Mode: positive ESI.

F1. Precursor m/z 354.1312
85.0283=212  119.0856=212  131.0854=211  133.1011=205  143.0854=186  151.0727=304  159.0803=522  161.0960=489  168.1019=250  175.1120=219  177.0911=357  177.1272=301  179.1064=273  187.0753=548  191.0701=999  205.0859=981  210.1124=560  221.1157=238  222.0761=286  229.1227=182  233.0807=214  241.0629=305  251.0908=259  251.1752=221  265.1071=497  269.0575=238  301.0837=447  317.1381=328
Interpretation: Reads as calcium adduct ion (CaC11H26N2O8+). Eluted at 3.8 min.

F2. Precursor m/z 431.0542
86.0964=26  141.1021=33  159.0917=13  272.0374=18  272.1755=12  286.0705=12  300.0321=62[C15H10NO4S+]  300.1702=11  315.0190=20  328.0270=173[C16H10NO5S+]  329.0305=19  330.0424=28  356.0178=12  359.0089=17  370.0250=46  374.0323=843[C17H12NO7S+ (C2H3NO lost)]  375.0355=101  385.0483=999[C18H13N2O6S+ (CH2O2 lost)]  386.0514=131  413.0430=13  416.0304=11  431.0536=75[precursor]
Interpretation: Ion C19H15N2O8S+, likely [M+H]+ of C19H14N2O8S; structure open. Likely class: Carboxylic acids and derivatives. Eluted at 3.8 min.

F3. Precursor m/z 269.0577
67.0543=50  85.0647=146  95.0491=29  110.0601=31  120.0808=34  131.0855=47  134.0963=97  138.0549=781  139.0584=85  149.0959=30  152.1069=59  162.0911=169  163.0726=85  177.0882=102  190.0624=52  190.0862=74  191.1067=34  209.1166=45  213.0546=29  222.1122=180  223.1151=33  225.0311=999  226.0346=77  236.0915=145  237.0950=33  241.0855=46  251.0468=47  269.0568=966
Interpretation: Reads as metal adduct ion. Eluted at 3.8 min.

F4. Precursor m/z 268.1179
67.0543=45[C5H7+]  85.0647=148[C5H9O+]  120.0808=52[C8H10N+]  131.0854=38[C10H11+]  134.0964=115[C9H12N+]  136.0394=49[C7H6NO2+]  136.0617=41  138.0549=846[C7H8NO2+]  150.0911=38[C9H12NO+]  152.1068=61[C9H14NO+]  162.0912=220[C10H12NO+]  163.0726=36  177.0885=37  179.0337=51[C9H7O4+ (C4H11NO lost)]  190.0861=113[C11H12NO2+ (C2H6O3 lost)]  209.1174=33  221.0805=98[C12H13O4+ (CH5NO lost)]  221.1322=51  222.1123=222[C12H16NO3+ (CH2O2 lost)]  223.1127=37  225.0311=324  225.1288=47  236.0916=189[C12H14NO4+ (CH4O lost)]  239.1428=40  241.0855=72  249.0756=112  249.1276=67  268.1175=999[precursor]
Interpretation: Best ion formula, uncertain: C13H18NO5+. Eluted at 3.8 min.

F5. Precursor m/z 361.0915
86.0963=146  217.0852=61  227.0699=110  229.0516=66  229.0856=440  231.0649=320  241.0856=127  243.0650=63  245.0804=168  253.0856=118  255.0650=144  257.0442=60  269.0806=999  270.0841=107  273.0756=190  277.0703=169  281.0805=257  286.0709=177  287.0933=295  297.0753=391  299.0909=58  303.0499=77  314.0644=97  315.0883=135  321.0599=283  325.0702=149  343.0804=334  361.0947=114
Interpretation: Precursor loses H2O to 343.0804, 2 H2O to 325.0702, CH2O2 + H2O to 297.0753. Small ions: 86.0963 C5H12N+. Eluted at 3.8 min.

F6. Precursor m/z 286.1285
85.0647=161[C5H9O+]  95.0491=182[C6H7O+]  113.0596=233[C6H9O2+]  123.0439=400[C7H7O2+]  134.0963=504[C9H12N+]  138.0549=315[C7H8NO2+]  145.1010=407[C11H13+]  152.1068=721[C9H14NO+]  161.0959=256[C11H13O+]  162.0906=229[C10H12NO+]  175.1115=167[C12H15O+]  180.1020=237[C10H14NO2+]  198.1130=220[C10H16NO3+ (C3H4O3 lost)]  207.1165=173  208.0965=182[C11H14NO3+ (C2H6O3 lost)]  221.1322=262  222.1122=175[C12H16NO3+ (CH2O2 + H2O lost)]  223.1117=186  225.1271=578  226.1301=166  239.1428=515  240.1459=158  249.0753=232  249.1271=361  267.1377=999  268.1174=666[C13H18NO5+ (H2O lost)]  268.1419=272  269.0808=145
Interpretation: Best ion formula, uncertain: C13H20NO6+. Eluted at 3.8 min.

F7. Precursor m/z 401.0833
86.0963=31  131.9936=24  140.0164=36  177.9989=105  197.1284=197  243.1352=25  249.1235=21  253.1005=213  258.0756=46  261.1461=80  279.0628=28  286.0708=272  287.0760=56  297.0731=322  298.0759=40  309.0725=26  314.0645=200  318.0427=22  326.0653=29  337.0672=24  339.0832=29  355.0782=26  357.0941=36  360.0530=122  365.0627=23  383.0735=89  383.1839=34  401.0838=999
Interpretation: Best ion formula, uncertain: C18H18NaO9+. This scan alone may not settle the call. Eluted at 3.8 min.

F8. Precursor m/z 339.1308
99.0440=18  132.0419=109[C6H7NNaO+]  133.1010=18  161.0959=28  175.1115=17  177.1272=25  179.1062=43[C11H15O2+]  191.0551=943[C8H10NNaO3+•]  192.0589=47  194.1173=28  217.0857=24  219.0648=21  221.0782=56[C10H14NaO4+]  231.0650=32  233.0805=17  249.0394=16  261.0757=49  267.1376=26  277.0704=24  277.1445=31  285.1486=29  303.0491=22  303.1589=39  305.0650=34  311.1364=22  321.0599=24  321.1706=23  339.1309=999[precursor]
Interpretation: Best ion formula, uncertain: C17H20N2NaO4+. This ion alone may not settle the call. Eluted at 3.8 min.

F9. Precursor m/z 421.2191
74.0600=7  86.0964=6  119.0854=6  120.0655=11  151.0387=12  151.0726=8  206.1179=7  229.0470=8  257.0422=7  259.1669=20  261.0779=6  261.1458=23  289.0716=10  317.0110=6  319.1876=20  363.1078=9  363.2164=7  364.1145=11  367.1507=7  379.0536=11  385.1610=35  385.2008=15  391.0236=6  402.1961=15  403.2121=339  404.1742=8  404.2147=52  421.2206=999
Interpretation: The ion is C21H34NaO7+. This scan alone may not settle the call. Eluted at 3.9 min.

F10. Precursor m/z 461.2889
85.0647=192[C5H9O+]  95.0491=68[C6H7O+]  113.0596=156[C6H9O2+]  121.0647=68[C8H9O+]  123.0803=85[C8H11O+]  173.0959=73[C12H13O+]  188.0704=65  259.0601=111  265.1586=74  283.1692=99[C19H23O2+]  295.2051=73[C21H27O+]  301.1787=62[C19H25O3+]  311.2000=199[C21H27O2+]  313.2167=73[C21H29O2+]  329.2108=95[C21H29O3+]  337.2157=119  357.2053=67[C22H29O4+]  389.2470=132[C27H33O2+ (H8O4 lost)]  406.2450=60  407.2573=437[C27H35O3+ (3 H2O lost)]  408.2611=80  424.2561=160  425.2679=999[C27H37O4+ (2 H2O lost)]  426.2715=190  442.2660=102  443.2782=440[C27H39O5+ (H2O lost)]  444.2819=76  461.2905=634[precursor]
Interpretation: Ion C27H41O6+, likely [M+H]+ of C27H40O6; structure open. Likely class: Steroids and steroid derivatives. Eluted at 3.9 min.

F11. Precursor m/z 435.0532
231.0649=17  259.0598=11  280.0642=12  287.0700=89[C19H11O3+]  288.0751=19  291.1702=24  315.0649=248[C20H11O4+]  316.0723=999[C20H12O4+•]  317.0759=131  329.0262=46  330.0316=12  343.0407=15  344.0699=13  347.0366=62[C20H11O4S+ (C3H4O3 lost)]  353.0259=18  355.0384=17  357.0735=17  358.0825=17  371.0366=100  372.0420=21  373.0519=11  378.0509=17  399.0316=77  399.1798=16  400.0335=12  417.0390=12  417.1890=55  435.0524=585[precursor]
Interpretation: Best ion formula, uncertain: C23H15O7S+. This ion alone may not settle the call. Eluted at 3.9 min.

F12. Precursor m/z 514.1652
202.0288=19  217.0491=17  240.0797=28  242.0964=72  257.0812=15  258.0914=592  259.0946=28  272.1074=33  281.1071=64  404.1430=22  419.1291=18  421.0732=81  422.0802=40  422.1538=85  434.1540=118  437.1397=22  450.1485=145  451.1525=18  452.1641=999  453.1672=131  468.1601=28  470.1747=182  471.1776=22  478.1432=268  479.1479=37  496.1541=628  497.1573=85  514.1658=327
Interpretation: Candidate ion formulas, none certain: C28H29NNaO5S+ (85% of fragment height). Precursor loses H2O to 496.1541, 2 H2O to 478.1432, CO2 to 470.1747, CH2O2 + H2O to 450.1485. Eluted at 3.9 min.

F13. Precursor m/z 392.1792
55.0181=21  57.0702=41[C4H9+]  71.0855=58[C5H11+]  86.0965=31  120.0810=20  149.0232=357[C8H5O3+]  150.0265=33  165.0885=21  167.0337=42[C8H7O4+]  248.0712=24  259.0382=19  275.0617=36  275.1240=19  276.0674=29  279.0948=867[C11H16N2NaO5+]  280.0977=54  293.1104=68[C12H18N2NaO5+ (C5H9NO lost)]  294.0766=42  312.0876=31  313.1408=43  329.1366=40  330.0776=43  336.0033=27  347.1465=23  357.1303=281  373.1240=28  375.1407=686  392.1779=999[precursor]
Interpretation: Ion C17H27N3NaO6+, likely [M+Na]+ of C17H27N3O6; structure open. Eluted at 3.9 min.

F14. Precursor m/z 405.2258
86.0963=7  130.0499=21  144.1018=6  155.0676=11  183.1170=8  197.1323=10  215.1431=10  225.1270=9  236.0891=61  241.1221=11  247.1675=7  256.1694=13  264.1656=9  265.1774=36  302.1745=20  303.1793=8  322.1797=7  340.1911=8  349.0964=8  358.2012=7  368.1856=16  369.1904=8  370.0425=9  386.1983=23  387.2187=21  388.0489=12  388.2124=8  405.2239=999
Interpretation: Small ions: 144.1018 C7H14NO2+, 130.0499 C5H8NO3+, 86.0963 C5H12N+. Eluted at 3.9 min.

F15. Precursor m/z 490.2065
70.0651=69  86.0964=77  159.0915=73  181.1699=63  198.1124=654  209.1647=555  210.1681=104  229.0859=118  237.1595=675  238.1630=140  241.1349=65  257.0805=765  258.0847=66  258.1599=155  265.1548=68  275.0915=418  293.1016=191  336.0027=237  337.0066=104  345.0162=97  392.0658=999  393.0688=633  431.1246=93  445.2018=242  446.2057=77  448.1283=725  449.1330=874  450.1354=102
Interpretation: Small ions: 159.0915 C10H11N2+, 86.0964 C5H12N+, 70.0651 C4H8N+. Eluted at 3.9 min.

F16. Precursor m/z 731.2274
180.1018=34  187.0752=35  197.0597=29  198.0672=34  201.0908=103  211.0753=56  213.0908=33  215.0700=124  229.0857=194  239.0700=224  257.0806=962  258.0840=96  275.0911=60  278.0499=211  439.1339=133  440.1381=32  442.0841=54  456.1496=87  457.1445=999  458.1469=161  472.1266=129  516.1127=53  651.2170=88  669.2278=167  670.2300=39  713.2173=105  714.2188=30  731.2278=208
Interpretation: Candidate ion formulas, none certain: C34H39N2O16+ (97% of fragment height). Precursor loses H2O to 713.2173. Eluted at 3.9 min.

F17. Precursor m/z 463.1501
130.0651=83[C9H8N+]  172.0754=22  192.0630=106  198.1125=31  236.0893=29  303.1252=24  313.1087=22  316.1325=58[C21H18NO2+]  318.1483=53[C21H20NO2+]  326.1170=24  328.1325=63[C22H18NO2+]  329.1037=67  330.1106=24  344.1277=141[C22H18NO3+]  345.1317=22  346.1433=451[C22H20NO3+]  347.1467=71  354.1119=32  372.1226=999[C23H18NO4+ (C2H5NO3 lost)]  373.1244=153  390.1332=351[C23H20NO5+ (C2H3NO2 lost)]  391.1364=57  408.2608=45  426.2715=123  427.2767=36  444.2822=41  445.1377=70[C25H21N2O6+ (H2O lost)]  445.2892=24
Interpretation: Ion C25H23N2O7+, likely [M+H]+ of C25H22N2O7; structure open. Eluted at 3.9 min.

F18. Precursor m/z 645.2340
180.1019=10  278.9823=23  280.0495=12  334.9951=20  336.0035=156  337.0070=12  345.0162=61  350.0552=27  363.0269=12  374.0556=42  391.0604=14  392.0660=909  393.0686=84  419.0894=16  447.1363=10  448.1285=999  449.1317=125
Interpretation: Best ion formula, uncertain: C33H39O13+. The selected precursor is its M+2 isotope peak. Eluted at 3.9 min.

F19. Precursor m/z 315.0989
186.0786=25  235.0598=18  255.0649=18  271.0968=17  274.0717=15  282.0630=18  297.0866=999[C16H13N2O4+ (H2O lost)]  298.0898=107  315.0971=342[precursor]
Interpretation: Best ion formula, uncertain: C16H15N2O5+. Eluted at 4.0 min.

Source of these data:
Organism: Alternaria
Acquired on: Q Exactive
Preparation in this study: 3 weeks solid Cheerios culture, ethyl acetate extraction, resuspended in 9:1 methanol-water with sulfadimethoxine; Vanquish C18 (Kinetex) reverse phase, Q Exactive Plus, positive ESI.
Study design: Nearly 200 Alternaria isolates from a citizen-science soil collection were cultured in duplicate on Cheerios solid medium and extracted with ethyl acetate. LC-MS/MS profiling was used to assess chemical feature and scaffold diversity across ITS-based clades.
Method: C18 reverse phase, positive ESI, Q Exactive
Time: 3 weeks
Extract: ethyl acetate
Material: fungal culture extract
Project: Chemical and Genetic Fungal Diversity
